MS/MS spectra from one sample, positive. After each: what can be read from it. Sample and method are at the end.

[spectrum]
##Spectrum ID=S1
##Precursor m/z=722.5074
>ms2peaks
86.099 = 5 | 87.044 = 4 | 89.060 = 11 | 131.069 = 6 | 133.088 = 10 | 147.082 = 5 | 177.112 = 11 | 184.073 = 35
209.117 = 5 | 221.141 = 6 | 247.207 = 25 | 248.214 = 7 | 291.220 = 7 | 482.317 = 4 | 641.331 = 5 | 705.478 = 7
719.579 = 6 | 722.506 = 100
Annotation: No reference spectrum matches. No confident formula. Precursor loses NH3 to 705.478. Fragments with one fitting formula: 89.060 C4H9O2+, 87.044 C4H7O2+. Often a marker: 89.060 (polyethylene glycol unit); isomers are possible. Retention 536 s.

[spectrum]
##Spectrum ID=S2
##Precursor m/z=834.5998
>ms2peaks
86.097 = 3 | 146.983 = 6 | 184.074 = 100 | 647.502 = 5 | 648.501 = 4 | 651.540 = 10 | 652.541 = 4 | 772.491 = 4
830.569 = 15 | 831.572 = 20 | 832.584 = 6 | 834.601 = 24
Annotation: Likely the lipid PC 40:6 (C48H84NO8P, [M+H]+). Confidence 0.80. Retention 772 s.
Peak assignments: 834.601: C48H85NO8P+ (precursor) | 648.501: C35H71NO7P+ | 647.502: C36H72O7P+ | 184.074: C5H15NO4P+

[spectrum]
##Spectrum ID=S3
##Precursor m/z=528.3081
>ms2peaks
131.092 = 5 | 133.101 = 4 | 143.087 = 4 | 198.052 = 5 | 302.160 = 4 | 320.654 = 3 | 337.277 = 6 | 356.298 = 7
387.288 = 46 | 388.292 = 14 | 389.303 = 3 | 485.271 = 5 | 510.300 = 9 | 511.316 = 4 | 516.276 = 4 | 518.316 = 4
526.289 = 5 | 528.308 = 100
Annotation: Likely the lipid LPE 22:5 (C27H46NO7P, [M+H]+). Confidence 0.74. Retention 486 s.
Peak assignments: 528.308: C27H47NO7P+ (precursor) | 510.300: C27H45NO6P+ loss of H2O | 485.271: C25H42O7P+ loss of C2H5N | 387.288: C25H39O3+ | 356.298: C24H38NO+ | 337.277: C21H37O3+ | 143.087: C11H11+ | 133.101: C10H13+

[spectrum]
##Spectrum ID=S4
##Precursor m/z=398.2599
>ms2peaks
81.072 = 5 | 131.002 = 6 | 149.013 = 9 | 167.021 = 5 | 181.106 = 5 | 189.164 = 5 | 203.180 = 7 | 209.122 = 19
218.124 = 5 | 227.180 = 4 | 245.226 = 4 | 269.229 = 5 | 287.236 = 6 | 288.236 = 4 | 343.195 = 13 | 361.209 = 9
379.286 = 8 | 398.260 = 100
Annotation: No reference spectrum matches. No confident formula. Retention 576 s.

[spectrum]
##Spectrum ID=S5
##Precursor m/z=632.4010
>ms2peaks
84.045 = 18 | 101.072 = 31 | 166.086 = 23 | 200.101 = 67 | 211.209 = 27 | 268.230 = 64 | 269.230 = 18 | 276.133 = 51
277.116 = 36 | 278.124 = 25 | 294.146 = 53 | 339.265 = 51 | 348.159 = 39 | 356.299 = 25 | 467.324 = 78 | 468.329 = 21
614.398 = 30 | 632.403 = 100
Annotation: Tentative composition C33H54N5O7+. Confidence 0.55. Retention 490 s.
Peak assignments: 632.403: C33H54N5O7+ (precursor) | 614.398: C33H52N5O6+ loss of H2O | 467.324: C24H43N4O5+ | 356.299: C24H38NO+ | 348.159: C17H22N3O5+ | 294.146: C14H20N3O4+ | 277.116: C9H17N4O6+ | 269.230: C20H29+ | 268.230: C16H30NO2+ | 101.072: C4H9N2O+ | 84.045: C4H6NO+
Structure candidates for C33H53N5O7 [M+H]+, most likely first: 0.20 CCCCCCCCCCCCCC(=O)NCC(=O)NC(C)C(=O)NC(CCC(N)=O)C(=O)NC(Cc1ccccc1)C(=O)O | 0.80 something else

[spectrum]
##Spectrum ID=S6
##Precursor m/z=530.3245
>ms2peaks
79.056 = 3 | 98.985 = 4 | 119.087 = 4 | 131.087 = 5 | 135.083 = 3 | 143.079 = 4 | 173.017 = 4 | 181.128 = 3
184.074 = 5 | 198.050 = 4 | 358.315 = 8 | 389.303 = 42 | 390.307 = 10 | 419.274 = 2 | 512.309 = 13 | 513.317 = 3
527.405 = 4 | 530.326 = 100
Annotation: Tentative composition C27H49NO7P+. Retention 511 s.

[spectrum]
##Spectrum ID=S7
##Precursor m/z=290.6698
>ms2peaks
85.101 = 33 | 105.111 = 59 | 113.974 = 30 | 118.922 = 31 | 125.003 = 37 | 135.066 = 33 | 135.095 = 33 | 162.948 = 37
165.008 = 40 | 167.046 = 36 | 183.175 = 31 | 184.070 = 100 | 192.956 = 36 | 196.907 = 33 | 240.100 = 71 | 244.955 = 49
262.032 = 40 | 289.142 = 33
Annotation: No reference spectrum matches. No confident formula. Fragments with one fitting formula: 85.101 C6H13+. Retention 541 s.

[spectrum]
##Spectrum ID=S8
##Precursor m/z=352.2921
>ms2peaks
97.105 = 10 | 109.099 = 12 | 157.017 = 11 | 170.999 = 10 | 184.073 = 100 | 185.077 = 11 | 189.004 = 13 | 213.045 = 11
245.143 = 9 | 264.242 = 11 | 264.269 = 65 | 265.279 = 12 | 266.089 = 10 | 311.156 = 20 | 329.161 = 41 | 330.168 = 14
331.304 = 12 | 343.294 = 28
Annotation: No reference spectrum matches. No confident formula. Retention 595 s.

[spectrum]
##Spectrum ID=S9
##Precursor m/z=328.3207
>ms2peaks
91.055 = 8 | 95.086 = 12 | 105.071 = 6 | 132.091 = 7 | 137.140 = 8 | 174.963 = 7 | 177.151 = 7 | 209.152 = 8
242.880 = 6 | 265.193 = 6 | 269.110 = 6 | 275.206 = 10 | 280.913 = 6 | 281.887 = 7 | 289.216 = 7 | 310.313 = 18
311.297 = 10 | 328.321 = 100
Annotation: Tentative composition C20H42NO2+. Retention 621 s.

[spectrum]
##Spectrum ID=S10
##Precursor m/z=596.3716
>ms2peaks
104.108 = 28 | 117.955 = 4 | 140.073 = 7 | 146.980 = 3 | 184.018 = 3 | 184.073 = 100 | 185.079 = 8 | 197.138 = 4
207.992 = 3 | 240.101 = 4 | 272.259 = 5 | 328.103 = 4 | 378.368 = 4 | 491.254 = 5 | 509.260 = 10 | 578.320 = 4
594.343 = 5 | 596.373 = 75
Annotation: Likely formula C32H54NO7P ([M+H]+, ion C32H55NO7P+). Likely class: Glycerophospholipids. Confidence 0.89. Retention 511 s.
Peak assignments: 596.373: C32H55NO7P+ (precursor) | 272.259: C16H34NO2+ | 184.073: C5H15NO4P+ | 104.108: C5H14NO+

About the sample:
Sample origin: Mus musculus
Acquired on: Bruker impact HD (Q-TOF)
This injection: material: placenta; time: embryonic day 17.5
Title: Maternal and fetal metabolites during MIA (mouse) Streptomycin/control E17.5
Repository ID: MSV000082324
